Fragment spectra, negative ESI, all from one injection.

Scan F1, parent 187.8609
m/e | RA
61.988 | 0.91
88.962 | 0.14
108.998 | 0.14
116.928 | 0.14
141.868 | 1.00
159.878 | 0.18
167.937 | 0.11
Reads as inorganic or metal-containing ion. It comes off at 7.6 min. CE 35.

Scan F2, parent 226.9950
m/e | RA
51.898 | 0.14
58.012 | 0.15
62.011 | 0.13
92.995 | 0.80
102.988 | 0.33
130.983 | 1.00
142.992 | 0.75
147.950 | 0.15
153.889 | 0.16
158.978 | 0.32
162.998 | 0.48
Best ion formula, uncertain: C5H2F7O2-. The call may need more than this one scan. Much of the strong signal is not assigned to this ion. The spectrum may be mixed. It comes off at 7.6 min. CE 35.

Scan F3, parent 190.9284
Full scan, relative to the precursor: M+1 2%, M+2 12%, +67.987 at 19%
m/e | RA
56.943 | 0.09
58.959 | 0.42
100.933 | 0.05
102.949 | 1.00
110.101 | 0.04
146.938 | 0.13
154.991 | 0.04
Reads as inorganic or metal-containing ion. It comes off at 7.6 min. CE 35.

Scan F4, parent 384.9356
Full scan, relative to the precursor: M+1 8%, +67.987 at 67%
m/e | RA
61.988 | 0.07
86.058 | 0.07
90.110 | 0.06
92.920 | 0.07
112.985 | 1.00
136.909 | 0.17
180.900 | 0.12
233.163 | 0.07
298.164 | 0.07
Reads as inorganic or metal-containing ion. It comes off at 7.6 min. CE 35.

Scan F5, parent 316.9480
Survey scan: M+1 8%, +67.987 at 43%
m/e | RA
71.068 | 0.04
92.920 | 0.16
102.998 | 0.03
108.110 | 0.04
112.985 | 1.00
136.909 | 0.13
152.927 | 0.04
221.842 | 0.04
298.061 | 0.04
Reads as inorganic or metal-containing ion. It comes off at 7.6 min. CE 35.

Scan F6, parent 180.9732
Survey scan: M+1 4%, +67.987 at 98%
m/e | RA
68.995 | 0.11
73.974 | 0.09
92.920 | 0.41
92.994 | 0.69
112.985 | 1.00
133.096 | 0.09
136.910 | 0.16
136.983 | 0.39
Reads as inorganic or metal-containing ion. It comes off at 7.6 min. CE 35.

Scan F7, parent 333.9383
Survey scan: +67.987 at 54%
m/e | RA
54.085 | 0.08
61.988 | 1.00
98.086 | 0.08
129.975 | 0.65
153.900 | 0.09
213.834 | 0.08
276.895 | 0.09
Reads as salt cluster ion (C4NO7F6Na2-). It comes off at 7.6 min. CE 35.

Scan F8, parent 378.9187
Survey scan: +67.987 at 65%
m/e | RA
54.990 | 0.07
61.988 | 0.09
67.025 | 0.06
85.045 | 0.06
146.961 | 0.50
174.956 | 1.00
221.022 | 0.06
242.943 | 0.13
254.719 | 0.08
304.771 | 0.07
Reads as inorganic or metal-containing ion. It comes off at 7.6 min. CE 35.

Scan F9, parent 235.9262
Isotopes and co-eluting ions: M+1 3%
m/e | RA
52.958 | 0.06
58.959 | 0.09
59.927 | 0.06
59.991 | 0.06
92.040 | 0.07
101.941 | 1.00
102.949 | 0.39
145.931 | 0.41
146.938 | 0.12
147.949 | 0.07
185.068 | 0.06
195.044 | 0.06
Reads as inorganic or metal-containing ion. It comes off at 7.6 min. CE 35.

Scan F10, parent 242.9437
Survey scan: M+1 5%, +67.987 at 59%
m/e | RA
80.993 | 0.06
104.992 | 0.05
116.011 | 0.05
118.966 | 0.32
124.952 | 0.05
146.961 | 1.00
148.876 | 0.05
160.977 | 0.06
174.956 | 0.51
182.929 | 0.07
Reads as inorganic or metal-containing ion. This scan alone may not settle the call. It comes off at 7.6 min. CE 35.

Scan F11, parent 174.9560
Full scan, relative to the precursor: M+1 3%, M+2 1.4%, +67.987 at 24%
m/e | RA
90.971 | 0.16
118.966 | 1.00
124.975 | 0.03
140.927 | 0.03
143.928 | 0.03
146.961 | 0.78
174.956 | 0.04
Reads as calcium adduct ion (CaC3H3O6-). It comes off at 7.6 min. CE 35.

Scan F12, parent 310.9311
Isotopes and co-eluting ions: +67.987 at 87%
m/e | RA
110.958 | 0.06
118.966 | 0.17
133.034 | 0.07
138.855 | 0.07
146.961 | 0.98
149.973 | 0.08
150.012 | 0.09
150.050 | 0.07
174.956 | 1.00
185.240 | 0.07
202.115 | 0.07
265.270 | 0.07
Reads as inorganic or metal-containing ion. It comes off at 7.6 min. CE 35.

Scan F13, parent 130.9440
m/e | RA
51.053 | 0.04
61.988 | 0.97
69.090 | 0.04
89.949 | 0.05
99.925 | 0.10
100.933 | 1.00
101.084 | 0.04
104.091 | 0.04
Reads as inorganic or metal-containing ion. The spectrum may be mixed. It comes off at 7.6 min. CE 35.

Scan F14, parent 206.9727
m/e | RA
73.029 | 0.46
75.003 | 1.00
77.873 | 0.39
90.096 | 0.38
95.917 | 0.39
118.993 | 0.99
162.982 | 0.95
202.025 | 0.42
Reads as inorganic or metal-containing ion. This scan alone may not settle the call. It comes off at 7.6 min. CE 35.

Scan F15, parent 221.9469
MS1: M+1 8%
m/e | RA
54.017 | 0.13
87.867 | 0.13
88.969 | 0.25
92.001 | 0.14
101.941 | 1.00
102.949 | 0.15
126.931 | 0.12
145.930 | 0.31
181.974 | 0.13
Reads as inorganic or metal-containing ion. It comes off at 7.6 min. CE 35.

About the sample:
Sample origin: Vibrio cholerae
Acquired on: Thermo Fusion Orbitrap
This injection: genotype: wild type; method: rp neg; material: bacterial cells; strain: N16961 background; sample source: Bacterial origin
Data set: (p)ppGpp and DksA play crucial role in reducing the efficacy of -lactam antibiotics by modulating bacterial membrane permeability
